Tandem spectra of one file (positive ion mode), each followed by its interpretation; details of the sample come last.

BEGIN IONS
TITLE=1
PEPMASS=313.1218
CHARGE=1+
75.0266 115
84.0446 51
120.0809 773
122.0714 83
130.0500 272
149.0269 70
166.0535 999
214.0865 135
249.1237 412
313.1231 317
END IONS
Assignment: Main product ions: 249.1237 C13H17N2O3+, 166.0535 C5H12NO3S+, 130.0500 C5H8NO3+, 120.0809 C8H10N+. Tentatively CS(=O)CCC(NC(=O)C(N)Cc1ccccc1)C(=O)O or a related isomer (C14H20N2O4S, [M+H]+). Likely class: Carboxylic acids and derivatives. Observed at 85 s.
Candidates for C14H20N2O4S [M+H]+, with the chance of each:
CS(=O)CCC(NC(=O)C(N)Cc1ccccc1)C(=O)O (0.67)
something else (0.33)

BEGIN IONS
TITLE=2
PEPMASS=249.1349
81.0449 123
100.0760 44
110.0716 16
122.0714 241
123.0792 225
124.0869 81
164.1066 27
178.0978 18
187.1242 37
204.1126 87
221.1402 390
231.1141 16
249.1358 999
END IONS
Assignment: Neutral losses: CO to 221.1402, CH3NO to 204.1126. Main product ions: 122.0714 C6H8N3+, 81.0449 C4H5N2+. C12H17N4O2+; most likely C12H16N4O2 as [M+H]+. No structure assigned. Observed at 83 s.
Candidates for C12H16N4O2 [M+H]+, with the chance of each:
CC(=CC=CO)N(C=O)Cc1cnc(C)nc1N (in silico) (0.13)
something else (0.87)

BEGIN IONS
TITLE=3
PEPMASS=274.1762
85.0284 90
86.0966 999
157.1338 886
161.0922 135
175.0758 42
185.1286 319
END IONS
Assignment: C12H24N3O4+; most likely C12H23N3O4 as [M+H]+. No structure assigned. Likely class: Polypeptides. Observed at 93 s.
Candidates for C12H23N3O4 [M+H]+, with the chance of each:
Ile-Ala-Ala, CCC(C)C(N)C(=O)NC(C)C(=O)NC(C)C(=O)O (0.13)
Leu-Ala-Ala, CC(C)CC(N)C(=O)NC(C)C(=O)NC(C)C(=O)O (0.07)
Ala-Ile-Ala, CCC(C)C(NC(=O)C(C)N)C(=O)NC(C)C(=O)O (0.05)
Ala-Leu-Ala, CC(C)CC(NC(=O)C(C)N)C(=O)NC(C)C(=O)O (0.03)
something else (0.72)

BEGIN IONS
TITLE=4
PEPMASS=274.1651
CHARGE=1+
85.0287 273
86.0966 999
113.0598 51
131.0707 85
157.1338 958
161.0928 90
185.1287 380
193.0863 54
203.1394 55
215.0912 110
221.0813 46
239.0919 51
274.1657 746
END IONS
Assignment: Neutral losses: C3H9N to 215.0912. By mass alone: 157.1338 C8H17N2O+, 86.0966 C5H12N+, 85.0287 C4H5O2+. Possible markers: 86.0966 (leucine or isoleucine immonium). Observed at 103 s.

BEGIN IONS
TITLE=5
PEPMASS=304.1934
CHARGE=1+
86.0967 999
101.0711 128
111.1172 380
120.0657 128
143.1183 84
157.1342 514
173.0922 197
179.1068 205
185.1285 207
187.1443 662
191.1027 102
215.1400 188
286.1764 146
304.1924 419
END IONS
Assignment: By mass alone: 120.0657 C4H10NO3+, 111.1172 C8H15+, 86.0967 C5H12N+. Possible markers: 86.0967 (leucine or isoleucine immonium). Observed at 86 s.

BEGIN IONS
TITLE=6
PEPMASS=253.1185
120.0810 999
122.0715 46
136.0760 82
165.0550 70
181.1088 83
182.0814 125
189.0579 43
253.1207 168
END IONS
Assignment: Main product ions: 182.0814 C9H12NO3+, 165.0550 C9H9O3+, 136.0760 C8H10NO+, 120.0810 C8H10N+. Tentatively H-Phe-Ser-OH, NC(Cc1ccccc1)C(=O)NC(CO)C(=O)O or a related isomer (C12H16N2O4, [M+H]+). Observed at 69 s.
Candidates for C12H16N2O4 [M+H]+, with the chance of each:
H-Phe-Ser-OH, NC(Cc1ccccc1)C(=O)NC(CO)C(=O)O (0.60)
something else (0.40)

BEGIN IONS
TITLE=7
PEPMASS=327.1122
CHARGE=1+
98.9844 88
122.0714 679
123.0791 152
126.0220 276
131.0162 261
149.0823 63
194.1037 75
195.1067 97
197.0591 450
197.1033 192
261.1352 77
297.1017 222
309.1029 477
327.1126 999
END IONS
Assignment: Neutral losses: H2O to 309.1029, CH2O to 297.1017. By mass alone: 149.0823 C7H9N4+, 122.0714 C6H8N3+. Ranked ion formulas (unconfirmed): C13H19N4O4S+ 0.69. If right, neutral C13H18N4O4S, [M+H]+. Observed at 73 s.

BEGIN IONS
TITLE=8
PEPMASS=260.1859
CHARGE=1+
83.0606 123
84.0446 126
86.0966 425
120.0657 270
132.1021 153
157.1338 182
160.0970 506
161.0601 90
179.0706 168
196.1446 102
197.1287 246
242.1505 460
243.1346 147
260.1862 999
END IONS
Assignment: Tentative composition C13H26NO4+. Observed at 86 s.

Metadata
Sample origin: Pseudo-nitzschia cuspidata
Mass spectrometer: Q Exactive
This injection: treatment: jasmonic acid; method: Q Exactive
Project: 220420 PcuspJA EnvMetabOrbi
